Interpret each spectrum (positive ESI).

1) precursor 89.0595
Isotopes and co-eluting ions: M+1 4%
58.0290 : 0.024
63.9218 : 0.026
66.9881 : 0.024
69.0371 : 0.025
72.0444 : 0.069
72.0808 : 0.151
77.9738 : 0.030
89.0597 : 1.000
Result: Ion formula probably C4H9O2+. Another ion of the same compound would help confirm this. RT 805 s.

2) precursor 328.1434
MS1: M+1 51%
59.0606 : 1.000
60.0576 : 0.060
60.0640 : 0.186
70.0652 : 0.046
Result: Formula candidates: C21H18N3O+ (score 0.81, explains 62%). If right, neutral C21H17N3O, [M+H]+. If C21H18N3O+: fragments: 70.0652 C4H8N+, 59.0606 C2H7N2+. RT 817 s.

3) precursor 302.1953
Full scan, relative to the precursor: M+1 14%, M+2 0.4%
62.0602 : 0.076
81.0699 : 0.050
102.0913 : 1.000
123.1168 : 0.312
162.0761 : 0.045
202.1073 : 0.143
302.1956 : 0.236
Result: Tentatively CC1(C)CC(OC(=O)CCC(=O)O)CC(C)(C)N1CCO or a related isomer (C15H27NO5, [M+H]+). RT 848 s.
Assigned peaks: 62.0602 C2H8NO+; 81.0699 C6H9+; 102.0913 C5H12NO+; 123.1168 C9H15+; 162.0761 C6H12NO4+; 202.1073 C9H16NO4+; 302.1956 C15H28NO5+ precursor
Chance of each structure for C15H27NO5 [M+H]+: CC1(C)CC(O)CC(C)(C)N1CCOC(=O)CCC(=O)O: 0.30; CC1(C)CC(OC(=O)CCC(=O)O)CC(C)(C)N1CCO: 0.30; none of these: 0.40

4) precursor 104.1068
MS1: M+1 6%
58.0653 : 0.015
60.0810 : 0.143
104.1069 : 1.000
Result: [M]+ of C5H14NO, probably Choline, C[N+](C)(C)CCO. Likely class: Organonitrogen compounds. RT 820 s.
Assigned peaks: 58.0653 C3H8N+ dimethyliminium; 60.0810 C3H10N+ protonated trimethylamine; 104.1069 C5H14NO+ precursor
Chance of each structure for C5H14NO [M]+: Choline, C[N+](C)(C)CCO: 0.74; none of these: 0.26

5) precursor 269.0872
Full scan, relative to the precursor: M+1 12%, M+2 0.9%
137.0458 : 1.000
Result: [M+H]+ of C10H12N4O5, probably Inosine, O=c1nc[nH]c2c1ncn2C1OC(CO)C(O)C1O. Likely class: Purine nucleosides. RT 819 s.
Assigned peaks: 137.0458 C5H5N4O+ from *n1cnc2c(=O)nc[nH]c21
Chance of each structure for C10H12N4O5 [M+H]+: Inosine, O=c1nc[nH]c2c1ncn2C1OC(CO)C(O)C1O: 0.74; Allopurinol riboside, OCC1OC(n2ncc3c(O)ncnc32)C(O)C1O: 0.10; none of these: 0.16

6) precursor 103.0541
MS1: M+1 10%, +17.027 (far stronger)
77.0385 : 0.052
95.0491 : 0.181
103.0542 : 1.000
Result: The ion is C8H7+. May be an in-source fragment. RT 853 s.

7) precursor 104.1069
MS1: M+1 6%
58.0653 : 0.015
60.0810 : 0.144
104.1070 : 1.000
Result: [M]+ of C5H14NO, probably Choline, C[N+](C)(C)CCO. Likely class: Organonitrogen compounds. RT 840 s.
Assigned peaks: 58.0653 C3H8N+ dimethyliminium; 60.0810 C3H10N+ protonated trimethylamine; 104.1070 C5H14NO+ precursor
Chance of each structure for C5H14NO [M]+: Choline, C[N+](C)(C)CCO: 0.74; none of these: 0.26

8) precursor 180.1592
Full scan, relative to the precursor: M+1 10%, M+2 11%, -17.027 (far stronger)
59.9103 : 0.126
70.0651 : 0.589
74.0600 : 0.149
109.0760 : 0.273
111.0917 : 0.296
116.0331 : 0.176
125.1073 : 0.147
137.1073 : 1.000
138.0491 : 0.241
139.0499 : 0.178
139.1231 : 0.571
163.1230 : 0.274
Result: No confident match or formula. RT 813 s.

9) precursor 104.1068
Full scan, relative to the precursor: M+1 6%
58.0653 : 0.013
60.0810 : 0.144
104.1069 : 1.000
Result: [M]+ of C5H14NO, probably Choline, C[N+](C)(C)CCO. Likely class: Organonitrogen compounds. RT 826 s.
Assigned peaks: 58.0653 C3H8N+ dimethyliminium; 60.0810 C3H10N+ protonated trimethylamine; 104.1069 C5H14NO+ precursor
Chance of each structure for C5H14NO [M]+: Choline, C[N+](C)(C)CCO: 0.74; none of these: 0.26

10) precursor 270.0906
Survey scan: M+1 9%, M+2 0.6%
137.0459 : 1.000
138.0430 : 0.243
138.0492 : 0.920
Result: [M+H]+ of C10H12N4O5; best candidate, uncertain: Inosine, O=c1nc[nH]c2c1ncn2C1OC(CO)C(O)C1O. What was isolated is the M+1 isotope of that ion. RT 815 s.

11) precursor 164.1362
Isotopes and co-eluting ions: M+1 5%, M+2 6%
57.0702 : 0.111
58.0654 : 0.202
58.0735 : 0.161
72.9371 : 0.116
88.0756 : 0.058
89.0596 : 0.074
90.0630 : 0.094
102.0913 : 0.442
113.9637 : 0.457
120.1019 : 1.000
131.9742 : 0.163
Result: No confident match or formula. RT 851 s.

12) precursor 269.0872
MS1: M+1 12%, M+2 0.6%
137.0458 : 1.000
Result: [M+H]+ of C10H12N4O5, probably Inosine, O=c1nc[nH]c2c1ncn2C1OC(CO)C(O)C1O. Likely class: Purine nucleosides. RT 812 s.
Assigned peaks: 137.0458 C5H5N4O+ from *n1cnc2c(=O)nc[nH]c21
Chance of each structure for C10H12N4O5 [M+H]+: Inosine, O=c1nc[nH]c2c1ncn2C1OC(CO)C(O)C1O: 0.74; Allopurinol riboside, OCC1OC(n2ncc3c(O)ncnc32)C(O)C1O: 0.10; none of these: 0.16

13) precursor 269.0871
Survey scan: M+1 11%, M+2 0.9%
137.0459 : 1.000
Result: [M+H]+ of C10H12N4O5, probably Inosine, O=c1nc[nH]c2c1ncn2C1OC(CO)C(O)C1O. Likely class: Purine nucleosides. RT 805 s.
Assigned peaks: 137.0459 C5H5N4O+ from *n1cnc2c(=O)nc[nH]c21
Chance of each structure for C10H12N4O5 [M+H]+: Inosine, O=c1nc[nH]c2c1ncn2C1OC(CO)C(O)C1O: 0.74; Allopurinol riboside, OCC1OC(n2ncc3c(O)ncnc32)C(O)C1O: 0.10; none of these: 0.16

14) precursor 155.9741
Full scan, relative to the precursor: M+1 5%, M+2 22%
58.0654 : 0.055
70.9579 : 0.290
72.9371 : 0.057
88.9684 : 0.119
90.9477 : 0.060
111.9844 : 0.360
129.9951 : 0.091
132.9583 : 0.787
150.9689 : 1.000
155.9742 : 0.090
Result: Reads as inorganic or metal-containing ion. RT 847 s.

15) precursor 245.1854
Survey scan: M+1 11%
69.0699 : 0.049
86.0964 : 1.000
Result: Tentatively H-Leu-Ile-OH, CCC(C)C(NC(=O)C(N)CC(C)C)C(=O)O or a related isomer (C12H24N2O3, [M+H]+). Likely class: Carboxylic acids and derivatives. RT 810 s.
Assigned peaks: 69.0699 C5H9+; 86.0964 C5H12N+
Chance of each structure for C12H24N2O3 [M+H]+: Isoleucylisoleucine, CCC(C)C(N)C(=O)NC(C(=O)O)C(C)CC: 0.06; Leucylleucine, CC(C)CC(N)C(=O)NC(CC(C)C)C(=O)O: 0.05; H-Leu-Ile-OH, CCC(C)C(NC(=O)C(N)CC(C)C)C(=O)O: 0.05; H-Ile-Leu-OH, CCC(C)C(N)C(=O)NC(CC(C)C)C(=O)O: 0.04; none of these: 0.80

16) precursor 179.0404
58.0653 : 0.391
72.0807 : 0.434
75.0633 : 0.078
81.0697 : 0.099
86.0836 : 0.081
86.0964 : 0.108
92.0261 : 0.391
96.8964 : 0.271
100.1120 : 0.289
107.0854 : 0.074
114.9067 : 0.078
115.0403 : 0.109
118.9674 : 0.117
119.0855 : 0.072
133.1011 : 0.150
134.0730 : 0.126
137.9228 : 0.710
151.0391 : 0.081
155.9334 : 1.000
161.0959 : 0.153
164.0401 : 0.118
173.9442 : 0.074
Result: No annotation. RT 844 s.

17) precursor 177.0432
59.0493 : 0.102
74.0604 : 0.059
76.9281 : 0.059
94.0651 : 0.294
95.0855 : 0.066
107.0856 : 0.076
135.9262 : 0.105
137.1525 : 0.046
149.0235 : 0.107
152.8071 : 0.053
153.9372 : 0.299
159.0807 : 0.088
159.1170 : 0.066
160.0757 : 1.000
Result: Low-mass fragments fit 94.0651 C6H8N+, 74.0604 C3H8NO+, 59.0493 C3H7O+. RT 804 s.

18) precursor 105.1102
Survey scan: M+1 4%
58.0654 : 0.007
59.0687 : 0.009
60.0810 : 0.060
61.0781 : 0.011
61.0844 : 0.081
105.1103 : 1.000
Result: The ion is C5H14NO+. What was isolated is the M+1 isotope of that ion. RT 828 s.

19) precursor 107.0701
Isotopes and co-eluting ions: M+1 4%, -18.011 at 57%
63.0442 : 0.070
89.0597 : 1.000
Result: Tentatively Diethylene glycol, OCCOCCO or a related isomer (C4H10O3, [M+H]+). Likely class: Organooxygen compounds. RT 821 s.
Assigned peaks: 63.0442 C2H7O2+; 89.0597 C4H9O2+
Chance of each structure for C4H10O3 [M+H]+: Diethylene glycol, OCCOCCO: 0.47; none of these: 0.53

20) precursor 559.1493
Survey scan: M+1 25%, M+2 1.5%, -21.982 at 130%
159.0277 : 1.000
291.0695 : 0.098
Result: The ion is C20H24N8NaO10+. Likely class: Purine nucleosides. RT 818 s.
Assigned peaks: 159.0277 C5H4N4NaO+
Chance of each structure for C10H12N4O5 [2M+Na]+: Inosine, O=c1nc[nH]c2c1ncn2C1OC(CO)C(O)C1O: 0.30; none of these: 0.70

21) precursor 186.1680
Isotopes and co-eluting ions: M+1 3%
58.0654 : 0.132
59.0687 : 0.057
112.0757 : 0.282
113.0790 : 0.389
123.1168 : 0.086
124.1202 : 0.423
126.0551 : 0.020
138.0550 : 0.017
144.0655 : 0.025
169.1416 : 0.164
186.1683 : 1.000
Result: The ion is C10H21N2O+. What was isolated is the M+1 isotope of that ion. RT 808 s.

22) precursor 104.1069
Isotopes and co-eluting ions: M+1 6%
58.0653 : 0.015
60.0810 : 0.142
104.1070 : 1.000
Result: [M]+ of C5H14NO, probably Choline, C[N+](C)(C)CCO. Likely class: Organonitrogen compounds. RT 833 s.
Assigned peaks: 58.0653 C3H8N+ dimethyliminium; 60.0810 C3H10N+ protonated trimethylamine; 104.1070 C5H14NO+ precursor
Chance of each structure for C5H14NO [M]+: Choline, C[N+](C)(C)CCO: 0.74; none of these: 0.26

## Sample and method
Species: Mus musculus
Instrument: Thermo Exactive Plus Orbitrap
Sample metadata: genotype: wild type; time: 9 h; method: HILIC, positive mode; material: bone marrow-derived macrophages; treatment: LPS; chromatography: HILIC; XBridge BEH Amide (150 x 2.1mm, 2.5um)
Project: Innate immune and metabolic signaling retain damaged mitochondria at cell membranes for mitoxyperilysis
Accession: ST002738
